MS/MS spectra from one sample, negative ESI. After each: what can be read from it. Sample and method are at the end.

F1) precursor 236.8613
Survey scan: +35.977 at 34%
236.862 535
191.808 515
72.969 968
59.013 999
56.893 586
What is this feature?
Likely inorganic or metal-containing ion. tR 1200 s. CE 35.

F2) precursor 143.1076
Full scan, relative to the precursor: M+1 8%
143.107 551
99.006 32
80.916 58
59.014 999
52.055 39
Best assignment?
C8H15O2-; most likely C8H16O2 as [M-H]-. No structure assigned. tR 1199 s. CE 35.
Fragment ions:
59.014 C2H3O2- (C6H12 lost)
143.107 C8H15O2- (precursor)
Ranked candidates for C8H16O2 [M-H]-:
octanoate, CCCCCCCC(=O)O: 0.33
Hexyl acetate, CCCCCCOC(C)=O: 0.04
other: 0.63

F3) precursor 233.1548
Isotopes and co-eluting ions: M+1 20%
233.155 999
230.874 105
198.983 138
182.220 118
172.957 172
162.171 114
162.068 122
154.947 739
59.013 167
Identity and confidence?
Composition C15H21O2-; not identified further. This scan alone may not settle the call. Some main peaks are unassigned, so the spectrum may be mixed. tR 1200 s. CE 35.

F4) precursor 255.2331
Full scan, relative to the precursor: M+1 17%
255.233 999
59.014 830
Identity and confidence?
C16H31O2-; most likely C16H32O2 as [M-H]-. No structure assigned. tR 1201 s. CE 35.
Fragment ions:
59.014 C2H3O2- (C14H28 lost)
255.233 C16H31O2- (precursor)
Ranked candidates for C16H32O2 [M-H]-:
Tetradecyl acetate, CCCCCCCCCCCCCCOC(C)=O: 0.13
tetradecan-2-yl acetate, CCCCCCCCCCCCC(C)OC(C)=O: 0.05
tetradecan-6-yl acetate, CCCCCCCCC(CCCCC)OC(C)=O: 0.04
tetradecan-7-yl acetate, CCCCCCCC(CCCCCC)OC(C)=O: 0.04
other: 0.74

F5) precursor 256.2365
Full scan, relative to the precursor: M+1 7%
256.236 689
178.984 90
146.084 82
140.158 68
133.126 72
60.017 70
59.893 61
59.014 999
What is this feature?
C16H31O2-; most likely C16H32O2 as [M-H]-. No structure assigned. The selected precursor is its M+1 isotope peak. tR 1197 s. CE 35.

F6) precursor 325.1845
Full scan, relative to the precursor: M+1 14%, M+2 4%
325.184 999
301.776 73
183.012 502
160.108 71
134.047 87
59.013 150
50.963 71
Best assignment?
C18H29O3S-; most likely C18H30O3S as [M-H]-. No structure assigned. This scan alone may not settle the call. tR 1198 s. CE 35.
Fragment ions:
59.013 C2H3O2-
183.012 C8H7O3S- (C10H22 lost)
325.184 C18H29O3S- (precursor)
Ranked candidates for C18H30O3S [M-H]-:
4-dodecan-3-ylbenzenesulfonic acid, CCCCCCCCCC(CC)c1ccc(S(=O)(=O)O)cc1: 0.15
4-dodecan-2-ylbenzenesulfonic acid, CCCCCCCCCCC(C)c1ccc(S(=O)(=O)O)cc1: 0.10
Dodecylbenzenesulfonic acid, CCCCCCCCCCCCc1ccc(S(=O)(=O)O)cc1: 0.10
4-dodecan-4-ylbenzenesulfonic acid, CCCCCCCCC(CCC)c1ccc(S(=O)(=O)O)cc1: 0.03
4-dodecan-5-ylbenzenesulfonic acid, CCCCCCCC(CCCC)c1ccc(S(=O)(=O)O)cc1: 0.03
other: 0.59

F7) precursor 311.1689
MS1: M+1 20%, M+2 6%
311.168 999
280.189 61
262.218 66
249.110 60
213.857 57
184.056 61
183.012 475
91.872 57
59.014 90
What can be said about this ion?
Ion formula probably C17H27O3S-. This scan alone may not settle the call. tR 1200 s. CE 35.
Fragment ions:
59.014 C2H3O2-
183.012 C8H7O3S- (C9H20 lost)
184.056 C9H12O2S-•
311.168 C17H27O3S- (precursor)
Ranked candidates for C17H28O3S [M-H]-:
4-undecan-3-ylbenzenesulfonic acid, CCCCCCCCC(CC)c1ccc(S(=O)(=O)O)cc1: 0.06
4-undecylbenzenesulfonic acid, CCCCCCCCCCCc1ccc(S(=O)(=O)O)cc1: 0.04
C11-LAS, CCCCCCC(CCCC)c1ccc(S(=O)(=O)O)cc1: 0.04
other: 0.86

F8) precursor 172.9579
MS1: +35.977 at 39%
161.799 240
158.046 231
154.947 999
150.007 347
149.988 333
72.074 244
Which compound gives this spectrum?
Losses from the precursor: H2O to 154.947. tR 1200 s. CE 35.

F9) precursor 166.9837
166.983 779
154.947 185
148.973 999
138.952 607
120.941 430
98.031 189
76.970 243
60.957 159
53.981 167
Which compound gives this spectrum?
Likely inorganic or metal-containing ion. tR 1199 s. CE 35.

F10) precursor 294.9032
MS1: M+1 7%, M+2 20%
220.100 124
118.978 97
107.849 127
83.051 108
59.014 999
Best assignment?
Probably not a sample metabolite as such: salt cluster ion, C4H6O8ClK2-. This scan alone may not settle the call. tR 1198 s. CE 35.

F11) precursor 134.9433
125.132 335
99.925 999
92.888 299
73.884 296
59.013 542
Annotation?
Likely inorganic or metal-containing ion. The spectrum may be mixed. tR 1200 s. CE 35.

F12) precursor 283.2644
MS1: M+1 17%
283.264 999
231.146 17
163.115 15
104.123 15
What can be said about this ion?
Ion formula probably C18H35O2-. tR 1197 s. CE 35.

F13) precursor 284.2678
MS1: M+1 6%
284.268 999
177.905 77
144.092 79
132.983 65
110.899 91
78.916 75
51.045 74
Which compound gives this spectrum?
Composition C18H35O2-; not identified further. The selected precursor is its M+1 isotope peak. tR 1198 s. CE 35.

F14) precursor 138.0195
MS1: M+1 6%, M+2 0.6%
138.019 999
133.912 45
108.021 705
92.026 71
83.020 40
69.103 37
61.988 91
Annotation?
Composition C6H4NO3-; not identified further. tR 1201 s. CE 35.

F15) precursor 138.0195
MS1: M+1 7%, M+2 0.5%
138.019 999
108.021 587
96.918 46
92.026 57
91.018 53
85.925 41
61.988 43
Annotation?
C6H4NO3-; most likely C6H5NO3 as [M-H]-. No structure assigned. tR 1197 s. CE 35.

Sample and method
Species: Vibrio cholerae
Mass spectrometer: Thermo Fusion Orbitrap
Sample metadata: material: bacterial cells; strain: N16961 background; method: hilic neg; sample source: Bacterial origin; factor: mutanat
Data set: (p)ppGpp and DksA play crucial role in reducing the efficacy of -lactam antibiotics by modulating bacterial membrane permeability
